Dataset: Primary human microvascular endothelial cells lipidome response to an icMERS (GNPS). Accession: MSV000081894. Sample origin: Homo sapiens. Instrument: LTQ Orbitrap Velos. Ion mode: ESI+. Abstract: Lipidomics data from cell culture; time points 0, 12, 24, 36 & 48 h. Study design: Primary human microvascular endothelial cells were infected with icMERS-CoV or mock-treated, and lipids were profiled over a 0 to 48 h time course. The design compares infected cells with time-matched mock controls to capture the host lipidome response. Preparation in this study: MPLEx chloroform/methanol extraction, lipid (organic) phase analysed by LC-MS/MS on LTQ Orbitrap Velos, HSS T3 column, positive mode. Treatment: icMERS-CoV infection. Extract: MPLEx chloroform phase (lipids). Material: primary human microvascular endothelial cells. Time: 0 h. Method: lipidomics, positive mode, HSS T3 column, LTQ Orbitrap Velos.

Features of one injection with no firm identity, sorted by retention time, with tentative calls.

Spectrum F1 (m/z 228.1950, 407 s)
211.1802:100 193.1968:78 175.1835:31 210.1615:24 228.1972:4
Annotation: Ion formula probably C13H26NO2+. This scan alone may not settle the call. Much of the strong signal is not assigned to this ion.

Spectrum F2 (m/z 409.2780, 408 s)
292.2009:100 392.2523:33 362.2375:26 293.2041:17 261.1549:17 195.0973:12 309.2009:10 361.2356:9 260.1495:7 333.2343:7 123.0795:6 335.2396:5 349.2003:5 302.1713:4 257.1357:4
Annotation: Precursor loses NH3 to 392.2523. Ranked ion formulas (unconfirmed): C21H37N4O4+ (54% of fragment height). If C21H37N4O4+: fragment formulas: 392.2523 C21H34N3O4+, 292.2009 C16H26N3O2+, 261.1549 C10H21N4O4+, 123.0795 C8H11O+.

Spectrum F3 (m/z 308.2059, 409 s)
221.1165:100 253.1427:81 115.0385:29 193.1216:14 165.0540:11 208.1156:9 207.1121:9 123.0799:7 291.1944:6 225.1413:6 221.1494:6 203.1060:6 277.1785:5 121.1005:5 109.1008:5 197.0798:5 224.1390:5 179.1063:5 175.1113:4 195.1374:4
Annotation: No confident match or formula.

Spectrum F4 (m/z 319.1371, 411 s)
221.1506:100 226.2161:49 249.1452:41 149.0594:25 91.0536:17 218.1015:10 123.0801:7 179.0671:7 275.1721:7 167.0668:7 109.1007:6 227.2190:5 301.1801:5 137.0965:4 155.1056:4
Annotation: Small ions: 123.0801 C8H11O+, 109.1007 C8H13+, 91.0536 C7H7+. Often a marker: 91.0536 (benzyl or tropylium); isomers are possible.

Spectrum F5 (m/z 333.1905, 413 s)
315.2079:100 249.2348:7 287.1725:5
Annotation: Composition C17H25N4O3+; not identified further. This scan alone may not settle the call.

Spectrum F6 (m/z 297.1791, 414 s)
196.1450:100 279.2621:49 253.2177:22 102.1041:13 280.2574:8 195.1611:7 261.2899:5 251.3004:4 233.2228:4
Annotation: Ion formula probably C15H25N2O4+. This scan alone may not settle the call. Confidence 0.74.

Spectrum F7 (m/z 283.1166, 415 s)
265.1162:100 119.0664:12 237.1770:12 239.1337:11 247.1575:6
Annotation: Ion formula probably C14H19O6+. This scan alone may not settle the call. Much of the strong signal is not assigned to this ion.

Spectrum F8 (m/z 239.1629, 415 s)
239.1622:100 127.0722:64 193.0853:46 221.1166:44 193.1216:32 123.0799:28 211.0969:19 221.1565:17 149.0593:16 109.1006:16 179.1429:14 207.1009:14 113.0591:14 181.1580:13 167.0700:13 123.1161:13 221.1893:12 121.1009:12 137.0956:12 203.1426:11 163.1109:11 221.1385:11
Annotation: Composition C14H23O3+; not identified further. This scan alone may not settle the call.

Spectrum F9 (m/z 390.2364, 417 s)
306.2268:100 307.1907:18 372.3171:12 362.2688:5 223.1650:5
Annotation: Composition C21H32N3O4+; not identified further. This scan alone may not settle the call. Much of the strong signal is not assigned to this ion.

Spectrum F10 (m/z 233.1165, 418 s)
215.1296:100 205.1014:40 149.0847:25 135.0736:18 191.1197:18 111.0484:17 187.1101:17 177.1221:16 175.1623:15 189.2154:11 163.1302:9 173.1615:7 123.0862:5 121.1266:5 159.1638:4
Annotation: Composition C14H17O3+; not identified further. This scan alone may not settle the call. Much of the strong signal is not assigned to this ion.

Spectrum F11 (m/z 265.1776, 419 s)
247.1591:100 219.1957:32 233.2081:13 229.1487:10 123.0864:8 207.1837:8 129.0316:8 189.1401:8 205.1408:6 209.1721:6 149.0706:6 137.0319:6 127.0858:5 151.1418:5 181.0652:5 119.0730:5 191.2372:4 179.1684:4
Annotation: Composition C16H25O3+; not identified further. This scan alone may not settle the call. Much of the strong signal is not assigned to this ion.

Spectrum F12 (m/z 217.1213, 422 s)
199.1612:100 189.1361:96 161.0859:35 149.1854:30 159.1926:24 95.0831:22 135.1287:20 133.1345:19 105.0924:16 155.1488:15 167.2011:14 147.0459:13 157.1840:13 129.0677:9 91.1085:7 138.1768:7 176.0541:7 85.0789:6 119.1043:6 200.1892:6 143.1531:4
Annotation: Composition C14H17O2+; not identified further. This scan alone may not settle the call. Much of the strong signal is not assigned to this ion.

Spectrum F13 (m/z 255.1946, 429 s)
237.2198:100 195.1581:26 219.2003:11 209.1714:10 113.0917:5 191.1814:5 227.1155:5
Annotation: Composition C15H27O3+; not identified further. This scan alone may not settle the call. Much of the strong signal is not assigned to this ion.

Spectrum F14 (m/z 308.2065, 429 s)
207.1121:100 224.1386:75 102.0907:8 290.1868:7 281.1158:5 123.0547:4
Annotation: No annotation.

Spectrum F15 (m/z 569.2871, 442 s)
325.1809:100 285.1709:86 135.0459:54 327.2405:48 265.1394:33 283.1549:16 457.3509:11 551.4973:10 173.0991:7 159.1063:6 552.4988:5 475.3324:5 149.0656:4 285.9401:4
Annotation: Ion formula probably C36H41O6+. This scan alone may not settle the call.
